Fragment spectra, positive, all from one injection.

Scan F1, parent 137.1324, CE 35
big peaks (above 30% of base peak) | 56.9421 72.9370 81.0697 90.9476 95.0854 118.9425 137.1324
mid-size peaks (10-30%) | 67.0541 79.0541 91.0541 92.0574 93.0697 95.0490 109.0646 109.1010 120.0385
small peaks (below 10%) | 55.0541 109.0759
Composition C10H17+; not identified further. The spectrum may be mixed. Retention time: 10 s.

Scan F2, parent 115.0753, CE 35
big peaks (above 30% of base peak) | 55.0542 [C4H7+ (C2H4O2 lost)] 69.0698 [C5H9+ (CH2O2 lost)] 87.0916 97.0647 [C6H9O+ (H2O lost)]
mid-size peaks (10-30%) | 59.0491 [C3H7O+ (C3H4O lost)] 71.0855 [C5H11+ (CO2 lost)] 72.0443 73.0647 [C4H9O+ (C2H2O lost)] 87.0553 115.0753 [C6H11O2+ precursor]
small peaks (below 10%) | 55.9343 57.0334 [C3H5O+ (C3H6O lost)] 69.0334 [C4H5O+ (C2H6O lost)] 70.0286 71.0490 [C4H7O+ (C2H4O lost)] 71.0603 87.0440 [C4H7O2+ (C2H4 lost)] 97.0284
C6H11O2+; most likely C6H10O2 as [M+H]+. No structure assigned. Confidence 0.97. The spectrum may be mixed. Retention time: 9 s.
Candidates for C6H10O2 [M+H]+, with the chance of each: 0.10 3-hexenoic acid, CCC=CCC(=O)O; 0.08 4-methyl-4-pentenoic acid, C=C(C)CCC(=O)O; 0.04 5-Hexanolide, CC1CCCC(=O)O1; 0.03 4-ethyl-4-methyloxetan-2-one, CCC1(C)CC(=O)O1; 0.75 something else

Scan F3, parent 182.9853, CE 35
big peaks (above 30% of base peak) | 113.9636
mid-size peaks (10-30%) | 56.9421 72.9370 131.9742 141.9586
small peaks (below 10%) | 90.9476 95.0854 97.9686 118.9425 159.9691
Reads as inorganic or metal-containing ion. Confidence 0.80. The spectrum may be mixed. Retention time: 10 s.

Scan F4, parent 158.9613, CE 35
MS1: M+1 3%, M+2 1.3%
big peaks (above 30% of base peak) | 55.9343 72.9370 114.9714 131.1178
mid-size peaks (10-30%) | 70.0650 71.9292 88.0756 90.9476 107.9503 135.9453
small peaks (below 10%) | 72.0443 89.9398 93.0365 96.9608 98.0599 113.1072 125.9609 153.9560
Likely iron adduct ion: FeC3H5NO3+. Confidence 0.97. Retention time: 9 s.

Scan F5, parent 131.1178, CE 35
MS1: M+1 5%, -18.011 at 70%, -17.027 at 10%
big peaks (above 30% of base peak) | 131.1179 [C6H15N2O+ precursor]
mid-size peaks (10-30%) | 75.0260 88.0757 [C4H10NO+ (C2H5N lost)] 93.0366
small peaks (below 10%) | 56.0495 [C3H6N+ (C3H9NO lost)] 58.0651 [C3H8N+ (C3H7NO lost)] 67.0542 [C5H7+ (CH8N2O lost)] 70.0651 [C4H8N+ (C2H7NO lost)] 71.9292 84.0808 [C5H10N+ (CH5NO lost)] 85.0648 [C5H9O+ (CH6N2 lost)] 85.0760 [C4H9N2+ (C2H6O lost)] 86.0600 [C4H8NO+ (C2H7N lost)] 86.0838 103.0866 [C4H11N2O+ (C2H4 lost)] 107.9505 113.1073 [C6H13N2+ (H2O lost)] 129.1022
Composition C6H15N2O+; not identified further. Class: Diazinanes. May be an in-source fragment. Confidence 1.00. Retention time: 9 s.

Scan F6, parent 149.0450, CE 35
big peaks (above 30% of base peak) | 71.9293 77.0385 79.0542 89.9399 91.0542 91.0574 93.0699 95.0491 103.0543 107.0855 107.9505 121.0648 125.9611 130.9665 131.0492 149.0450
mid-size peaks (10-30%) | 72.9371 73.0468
Tentative composition C5H9O5+. This spectrum alone may not be enough to confirm it. Some main peaks are unassigned, so the spectrum may be mixed. The spectrum may be mixed. Retention time: 9 s.

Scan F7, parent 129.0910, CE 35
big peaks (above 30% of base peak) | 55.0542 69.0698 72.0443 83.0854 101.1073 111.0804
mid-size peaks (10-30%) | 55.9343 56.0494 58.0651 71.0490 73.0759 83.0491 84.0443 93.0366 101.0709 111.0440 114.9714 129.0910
C7H13O2+; most likely C7H12O2 as [M+H]+. No structure assigned. The spectrum may be mixed. Retention time: 10 s.

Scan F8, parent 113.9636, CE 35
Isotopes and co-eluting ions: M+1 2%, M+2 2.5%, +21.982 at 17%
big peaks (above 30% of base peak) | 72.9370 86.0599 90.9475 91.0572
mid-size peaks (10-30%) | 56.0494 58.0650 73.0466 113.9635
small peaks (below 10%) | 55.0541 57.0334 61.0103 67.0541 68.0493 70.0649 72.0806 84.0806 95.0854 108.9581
Likely iron adduct ion: FeC2H4NO+. A better scan would help confirm this. Confidence 0.95. Retention time: 9 s.

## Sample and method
Organism or sample type: Homo sapiens
Instrument: Thermo Orbitrap Fusion Lumos Tribrid
Material: pre-infusion CD19 CAR-T cells
Method: reversed-phase positive mode
Clinical group: leukemia
Run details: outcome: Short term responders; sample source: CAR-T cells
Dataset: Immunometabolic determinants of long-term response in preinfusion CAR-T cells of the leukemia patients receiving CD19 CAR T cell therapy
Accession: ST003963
